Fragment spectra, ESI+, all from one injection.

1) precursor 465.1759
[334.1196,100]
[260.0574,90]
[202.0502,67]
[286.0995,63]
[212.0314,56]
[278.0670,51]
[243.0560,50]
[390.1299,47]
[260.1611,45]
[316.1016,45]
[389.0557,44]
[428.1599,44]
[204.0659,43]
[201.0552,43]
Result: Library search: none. Ranked ion formulas (unconfirmed): C24H25N4O6+, score 0.21. Elutes at 48 s.

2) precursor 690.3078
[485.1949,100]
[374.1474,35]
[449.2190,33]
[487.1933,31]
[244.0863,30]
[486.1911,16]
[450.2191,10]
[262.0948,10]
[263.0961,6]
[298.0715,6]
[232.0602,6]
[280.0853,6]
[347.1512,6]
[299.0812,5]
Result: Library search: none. Ranked ion formulas (unconfirmed): C42H44NO8+, score 0.10. Elutes at 54 s.

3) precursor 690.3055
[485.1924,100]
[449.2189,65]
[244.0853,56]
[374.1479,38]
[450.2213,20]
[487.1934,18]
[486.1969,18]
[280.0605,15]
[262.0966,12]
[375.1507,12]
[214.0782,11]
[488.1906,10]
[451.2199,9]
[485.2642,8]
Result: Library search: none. No confident formula. Elutes at 56 s.

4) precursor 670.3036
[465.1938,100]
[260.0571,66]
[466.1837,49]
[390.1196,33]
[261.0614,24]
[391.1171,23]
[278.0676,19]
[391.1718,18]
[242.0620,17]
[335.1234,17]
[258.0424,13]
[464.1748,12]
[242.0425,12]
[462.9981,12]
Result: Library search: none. Ranked ion formulas (unconfirmed): C39H44NO9+, score 0.13. Elutes at 60 s.

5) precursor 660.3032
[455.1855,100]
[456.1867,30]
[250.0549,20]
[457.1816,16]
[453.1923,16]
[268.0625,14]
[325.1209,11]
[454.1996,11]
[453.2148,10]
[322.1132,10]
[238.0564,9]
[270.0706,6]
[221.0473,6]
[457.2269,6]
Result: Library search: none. Ranked ion formulas (unconfirmed): C34H46NO12+, score 0.10. Elutes at 61 s.

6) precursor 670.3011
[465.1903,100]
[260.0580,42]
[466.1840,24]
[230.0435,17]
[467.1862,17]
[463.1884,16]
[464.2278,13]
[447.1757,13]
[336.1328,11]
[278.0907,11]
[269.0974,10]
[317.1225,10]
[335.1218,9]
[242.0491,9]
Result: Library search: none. Ranked ion formulas (unconfirmed): C39H44NO9+, score 0.09. Elutes at 62 s.

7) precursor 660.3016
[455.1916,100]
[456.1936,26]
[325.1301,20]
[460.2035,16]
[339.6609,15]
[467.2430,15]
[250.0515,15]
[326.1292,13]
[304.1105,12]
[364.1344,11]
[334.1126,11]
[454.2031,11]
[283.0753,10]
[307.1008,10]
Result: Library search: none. Ranked ion formulas (unconfirmed): C34H46NO12+, score 0.17. Elutes at 63 s.

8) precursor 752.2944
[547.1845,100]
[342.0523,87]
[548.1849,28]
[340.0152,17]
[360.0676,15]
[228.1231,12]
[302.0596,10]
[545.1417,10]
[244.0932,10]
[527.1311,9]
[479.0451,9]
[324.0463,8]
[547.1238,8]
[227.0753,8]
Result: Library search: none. Ranked ion formulas (unconfirmed): C39H46NO14+, score 0.09. Elutes at 63 s.

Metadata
Sample origin: Homo sapiens
Instrument: maXis
Preparation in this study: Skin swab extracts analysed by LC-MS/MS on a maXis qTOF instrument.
Material: skin swab extract
Project: skin swabs
Tags: skin swabs, lesions
Repository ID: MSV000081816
